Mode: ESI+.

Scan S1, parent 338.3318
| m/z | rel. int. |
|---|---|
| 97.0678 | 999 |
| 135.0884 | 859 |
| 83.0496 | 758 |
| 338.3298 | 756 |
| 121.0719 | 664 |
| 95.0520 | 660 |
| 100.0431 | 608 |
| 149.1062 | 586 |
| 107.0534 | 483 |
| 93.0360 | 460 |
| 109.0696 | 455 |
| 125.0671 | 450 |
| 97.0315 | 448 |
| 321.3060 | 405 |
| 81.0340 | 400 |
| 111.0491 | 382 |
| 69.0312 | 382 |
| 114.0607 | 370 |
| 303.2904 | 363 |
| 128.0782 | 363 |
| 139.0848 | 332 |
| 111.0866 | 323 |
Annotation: By mass alone: 83.0496 C5H7O+, 81.0340 C5H5O+. No confident formula. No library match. tR 406 s.

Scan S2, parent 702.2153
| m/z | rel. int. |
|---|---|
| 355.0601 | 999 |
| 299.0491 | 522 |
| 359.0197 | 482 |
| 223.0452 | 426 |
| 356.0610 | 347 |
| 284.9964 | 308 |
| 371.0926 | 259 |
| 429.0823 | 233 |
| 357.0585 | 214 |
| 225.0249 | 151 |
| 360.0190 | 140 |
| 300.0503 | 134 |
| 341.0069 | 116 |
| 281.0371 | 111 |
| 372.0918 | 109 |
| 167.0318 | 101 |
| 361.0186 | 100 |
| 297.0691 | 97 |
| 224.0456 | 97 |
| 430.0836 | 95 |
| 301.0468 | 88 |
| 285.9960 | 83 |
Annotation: Candidate ion formulas, none certain: C32H36N3O15+ 0.15. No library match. tR 415 s.

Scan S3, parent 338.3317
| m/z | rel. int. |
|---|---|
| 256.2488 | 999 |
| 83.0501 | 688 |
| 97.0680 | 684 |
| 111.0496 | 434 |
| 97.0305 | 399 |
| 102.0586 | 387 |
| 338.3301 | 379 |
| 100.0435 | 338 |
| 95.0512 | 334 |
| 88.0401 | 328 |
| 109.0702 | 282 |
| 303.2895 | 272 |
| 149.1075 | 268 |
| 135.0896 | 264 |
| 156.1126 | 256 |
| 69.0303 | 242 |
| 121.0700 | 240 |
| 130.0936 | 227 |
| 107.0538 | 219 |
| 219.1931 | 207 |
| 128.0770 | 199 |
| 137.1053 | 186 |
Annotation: No confident formula. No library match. tR 432 s.

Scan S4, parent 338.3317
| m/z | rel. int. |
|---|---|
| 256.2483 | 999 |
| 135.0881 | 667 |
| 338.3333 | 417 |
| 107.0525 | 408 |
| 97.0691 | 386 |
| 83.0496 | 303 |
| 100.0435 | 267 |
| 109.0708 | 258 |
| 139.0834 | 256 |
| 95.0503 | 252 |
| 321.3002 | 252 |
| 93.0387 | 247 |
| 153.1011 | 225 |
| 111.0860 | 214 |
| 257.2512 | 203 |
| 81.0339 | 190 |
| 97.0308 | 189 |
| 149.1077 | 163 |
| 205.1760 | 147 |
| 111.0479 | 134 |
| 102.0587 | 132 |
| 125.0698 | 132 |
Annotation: By mass alone: 81.0339 C5H5O+. No confident formula. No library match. tR 435 s.

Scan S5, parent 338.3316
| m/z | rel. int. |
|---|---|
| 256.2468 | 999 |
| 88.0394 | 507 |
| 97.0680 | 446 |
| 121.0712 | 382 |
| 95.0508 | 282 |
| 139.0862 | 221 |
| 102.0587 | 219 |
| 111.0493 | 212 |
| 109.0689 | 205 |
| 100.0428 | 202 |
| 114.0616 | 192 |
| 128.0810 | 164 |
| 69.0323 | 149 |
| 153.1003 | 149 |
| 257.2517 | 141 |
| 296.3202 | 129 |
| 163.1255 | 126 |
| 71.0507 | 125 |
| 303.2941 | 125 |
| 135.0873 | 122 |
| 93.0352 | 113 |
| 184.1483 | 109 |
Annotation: Mass differences fit H2O + NH3 to 303.2941, C2H2O to 296.3202. By mass alone: 88.0394 C3H6NO2+. No confident formula. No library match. tR 437 s.

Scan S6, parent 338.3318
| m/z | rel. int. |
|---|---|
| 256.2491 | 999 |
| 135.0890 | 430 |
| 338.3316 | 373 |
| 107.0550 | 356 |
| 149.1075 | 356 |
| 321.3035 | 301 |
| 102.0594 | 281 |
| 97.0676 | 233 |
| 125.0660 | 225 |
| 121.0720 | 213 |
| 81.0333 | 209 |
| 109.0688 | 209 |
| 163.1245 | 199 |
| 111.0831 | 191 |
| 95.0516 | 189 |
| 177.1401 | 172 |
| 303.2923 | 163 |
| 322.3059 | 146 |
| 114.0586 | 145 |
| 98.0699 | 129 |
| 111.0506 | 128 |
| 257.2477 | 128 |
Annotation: Mass differences fit NH3 to 321.3035. By mass alone: 81.0333 C5H5O+. No confident formula. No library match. tR 439 s.

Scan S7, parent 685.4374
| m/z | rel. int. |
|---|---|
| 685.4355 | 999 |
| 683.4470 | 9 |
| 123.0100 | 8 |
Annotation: The ion is C42H63NaO4P+. Another ion of the same compound would help confirm this. tR 498 s.

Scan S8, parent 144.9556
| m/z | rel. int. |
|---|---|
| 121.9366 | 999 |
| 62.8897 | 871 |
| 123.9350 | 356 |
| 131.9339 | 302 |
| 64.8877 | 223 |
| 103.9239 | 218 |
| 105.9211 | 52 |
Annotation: Likely inorganic or metal-containing ion. Confidence 0.80. tR 501 s.

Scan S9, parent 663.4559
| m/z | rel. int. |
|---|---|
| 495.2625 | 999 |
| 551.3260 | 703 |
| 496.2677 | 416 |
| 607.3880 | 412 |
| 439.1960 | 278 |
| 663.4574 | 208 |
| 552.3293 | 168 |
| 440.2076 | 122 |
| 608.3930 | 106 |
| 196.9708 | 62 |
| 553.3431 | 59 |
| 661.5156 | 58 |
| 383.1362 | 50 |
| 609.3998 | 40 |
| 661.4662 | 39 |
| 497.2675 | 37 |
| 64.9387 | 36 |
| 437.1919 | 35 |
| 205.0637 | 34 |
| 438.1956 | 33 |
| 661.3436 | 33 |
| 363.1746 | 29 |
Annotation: The ion is C42H64O4P+. This scan alone may not settle the call. tR 503 s.

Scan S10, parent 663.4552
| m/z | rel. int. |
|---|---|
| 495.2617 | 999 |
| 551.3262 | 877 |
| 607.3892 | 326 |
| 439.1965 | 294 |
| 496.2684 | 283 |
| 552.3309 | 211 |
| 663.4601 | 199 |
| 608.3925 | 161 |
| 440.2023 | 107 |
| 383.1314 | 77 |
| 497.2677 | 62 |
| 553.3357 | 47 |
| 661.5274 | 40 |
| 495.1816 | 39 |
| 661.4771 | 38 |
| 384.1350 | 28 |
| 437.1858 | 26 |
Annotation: The ion is C42H64O4P+. This scan alone may not settle the call. tR 504 s.

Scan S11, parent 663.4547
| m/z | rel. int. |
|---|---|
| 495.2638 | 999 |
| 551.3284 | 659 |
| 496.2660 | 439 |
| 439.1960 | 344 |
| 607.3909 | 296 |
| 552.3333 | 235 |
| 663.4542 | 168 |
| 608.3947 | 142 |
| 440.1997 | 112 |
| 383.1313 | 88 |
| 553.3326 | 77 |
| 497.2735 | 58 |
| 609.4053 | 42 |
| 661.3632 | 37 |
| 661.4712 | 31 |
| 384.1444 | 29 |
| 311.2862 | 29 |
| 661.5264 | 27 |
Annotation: [M+H]+ of C42H63O4P, probably Tris(2,4-di-tert-butylphenyl)phosphate, CC(C)(C)c1ccc(OP(=O)(Oc2ccc(C(C)(C)C)cc2C(C)(C)C)Oc2ccc(C(C)(C)C)cc2C(C)(C)C)c(C(C)(C)C)c1. tR 509 s.

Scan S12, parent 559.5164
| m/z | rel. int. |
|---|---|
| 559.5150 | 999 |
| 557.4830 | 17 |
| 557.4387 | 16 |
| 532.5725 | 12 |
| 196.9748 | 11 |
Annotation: Likely inorganic or metal-containing ion. This scan alone may not settle the call. Confidence 0.75. tR 523 s.

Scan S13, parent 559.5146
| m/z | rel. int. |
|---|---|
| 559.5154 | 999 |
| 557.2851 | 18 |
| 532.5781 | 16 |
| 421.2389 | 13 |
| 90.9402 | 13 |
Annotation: Likely inorganic or metal-containing ion. This scan alone may not settle the call. Confidence 0.78. tR 525 s.

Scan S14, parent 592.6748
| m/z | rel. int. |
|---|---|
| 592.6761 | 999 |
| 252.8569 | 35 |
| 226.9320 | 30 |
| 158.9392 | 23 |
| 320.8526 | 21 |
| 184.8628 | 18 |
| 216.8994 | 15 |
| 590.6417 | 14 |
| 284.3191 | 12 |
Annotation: Likely inorganic or metal-containing ion. Confidence 0.65. tR 557 s.

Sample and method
Mass spectrometer: impact HD
Run details: run type: blank
Dataset: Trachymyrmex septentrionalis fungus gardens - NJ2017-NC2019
Keywords: Trachymyrmex septentrionalis, Fungus garden, Fungus-growing ants
Repository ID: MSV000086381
